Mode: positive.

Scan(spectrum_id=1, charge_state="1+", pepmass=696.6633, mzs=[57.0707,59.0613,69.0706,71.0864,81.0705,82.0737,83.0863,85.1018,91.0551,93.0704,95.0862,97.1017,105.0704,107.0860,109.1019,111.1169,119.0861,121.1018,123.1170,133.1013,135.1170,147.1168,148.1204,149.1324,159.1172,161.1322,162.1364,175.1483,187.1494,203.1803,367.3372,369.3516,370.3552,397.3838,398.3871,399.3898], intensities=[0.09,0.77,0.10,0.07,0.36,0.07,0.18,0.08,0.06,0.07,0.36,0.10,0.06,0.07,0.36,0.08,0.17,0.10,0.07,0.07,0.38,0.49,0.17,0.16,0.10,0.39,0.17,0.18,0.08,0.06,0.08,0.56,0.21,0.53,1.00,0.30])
Composition C47H86NO2+; not identified further. Likely class: Steroids and steroid derivatives. Observed at 807 s.
Peak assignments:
57.0707 C4H9+
69.0706 C5H9+
71.0864 C5H11+
81.0705 C6H9+
83.0863 C6H11+
85.1018 C6H13+
91.0551 C7H7+
93.0704 C7H9+
95.0862 C7H11+
97.1017 C7H13+
105.0704 C8H9+
107.0860 C8H11+
109.1019 C8H13+
111.1169 C8H15+
119.0861 C9H11+
121.1018 C9H13+
123.1170 C9H15+
133.1013 C10H13+
135.1170 C10H15+
147.1168 C11H15+
149.1324 C11H17+
159.1172 C12H15+
161.1322 C12H17+
175.1483 C13H19+
187.1494 C14H19+
203.1803 C15H23+
367.3372 C27H43+
369.3516 C27H45+
397.3838 C29H49+

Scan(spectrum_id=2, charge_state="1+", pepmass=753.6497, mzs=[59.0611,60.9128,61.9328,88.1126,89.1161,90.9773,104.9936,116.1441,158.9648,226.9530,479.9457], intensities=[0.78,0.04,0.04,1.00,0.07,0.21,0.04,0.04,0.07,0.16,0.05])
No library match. No confident formula. Small ions: 88.1126 C5H14N+, 59.0611 C2H7N2+. Observed at 1001 s.

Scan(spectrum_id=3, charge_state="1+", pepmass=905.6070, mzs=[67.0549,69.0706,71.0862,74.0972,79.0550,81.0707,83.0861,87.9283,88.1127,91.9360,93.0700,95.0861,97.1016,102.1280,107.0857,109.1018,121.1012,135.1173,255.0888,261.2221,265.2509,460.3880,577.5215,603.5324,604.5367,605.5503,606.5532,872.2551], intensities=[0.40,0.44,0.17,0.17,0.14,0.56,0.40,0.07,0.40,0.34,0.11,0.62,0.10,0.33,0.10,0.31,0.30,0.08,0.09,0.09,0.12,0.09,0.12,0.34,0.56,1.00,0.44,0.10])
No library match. No confident formula. Small ions: 135.1173 C10H15+, 121.1012 C9H13+, 109.1018 C8H13+, 107.0857 C8H11+, 102.1280 C6H16N+, 97.1016 C7H13+, 95.0861 C7H11+, 93.0700 C7H9+, 88.1127 C5H14N+, 83.0861 C6H11+, 81.0707 C6H9+, 79.0550 C6H7+, 74.0972 C4H12N+, 71.0862 C5H11+, 69.0706 C5H9+, 67.0549 C5H7+. Observed at 907 s.

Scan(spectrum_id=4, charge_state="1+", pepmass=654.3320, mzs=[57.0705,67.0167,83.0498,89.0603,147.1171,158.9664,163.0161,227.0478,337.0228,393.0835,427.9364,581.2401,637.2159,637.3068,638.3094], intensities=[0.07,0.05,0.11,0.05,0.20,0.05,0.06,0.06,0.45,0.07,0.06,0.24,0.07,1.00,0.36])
Tentatively CC(C)(C)c1ccc(OP2(=O)OCC3(CO2)COP(=O)(Oc2ccc(C(C)(C)C)cc2C(C)(C)C)OC3)c(C(C)(C)C)c1 (C33H50O8P2, [M+NH4]+). Observed at 1012 s.
Peak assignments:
57.0705 C4H9+
83.0498 C5H7O+
147.1171 C11H15+
163.0161 C5H8O4P+
227.0478 C10H12O4P+
637.3068 C33H51O8P2+ (NH3 lost)
Structure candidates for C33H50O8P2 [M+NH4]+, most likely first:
CC(C)(C)c1ccc(OP2(=O)OCC3(CO2)COP(=O)(Oc2ccc(C(C)(C)C)cc2C(C)(C)C)OC3)c(C(C)(C)C)c1, p=61%
something else, p=39%

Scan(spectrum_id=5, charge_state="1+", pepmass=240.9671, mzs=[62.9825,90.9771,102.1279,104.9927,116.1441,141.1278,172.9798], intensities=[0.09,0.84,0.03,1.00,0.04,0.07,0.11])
Likely salt cluster ion: C4H5O6Na4+. Observed at 990 s.

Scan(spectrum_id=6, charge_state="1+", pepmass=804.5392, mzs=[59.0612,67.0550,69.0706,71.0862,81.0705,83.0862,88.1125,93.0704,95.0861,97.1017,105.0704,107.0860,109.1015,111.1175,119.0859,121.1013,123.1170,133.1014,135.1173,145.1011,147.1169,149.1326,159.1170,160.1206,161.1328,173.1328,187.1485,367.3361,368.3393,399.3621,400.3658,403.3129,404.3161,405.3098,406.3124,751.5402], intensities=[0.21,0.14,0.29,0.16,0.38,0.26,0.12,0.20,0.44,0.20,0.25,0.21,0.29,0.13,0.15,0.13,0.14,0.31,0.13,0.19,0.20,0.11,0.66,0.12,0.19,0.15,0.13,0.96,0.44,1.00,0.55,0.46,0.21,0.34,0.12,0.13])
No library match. No confident formula. Small ions: 161.1328 C12H17+, 159.1170 C12H15+, 149.1326 C11H17+, 147.1169 C11H15+, 135.1173 C10H15+, 133.1014 C10H13+, 123.1170 C9H15+, 121.1013 C9H13+, 119.0859 C9H11+, 111.1175 C8H15+, 109.1015 C8H13+, 107.0860 C8H11+, 105.0704 C8H9+, 97.1017 C7H13+, 95.0861 C7H11+, 93.0704 C7H9+, 88.1125 C5H14N+, 83.0862 C6H11+, 81.0705 C6H9+, 71.0862 C5H11+, 69.0706 C5H9+, 67.0550 C5H7+, 59.0612 C2H7N2+. Observed at 765 s.

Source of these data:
Species: Homo sapiens
Study design: Plasma lipidomics to find lipid biomarkers for non-invasive diagnosis of malignant brain gliomas versus healthy controls. Untargeted LC-MS discovery cohort was analysed, with pooled plasma QC samples run throughout.
Material: plasma
Extract: chloroform/methanol (2:1)
Project: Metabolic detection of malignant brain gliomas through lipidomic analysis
Keywords: Malignant brain gliomas, Lipidomics
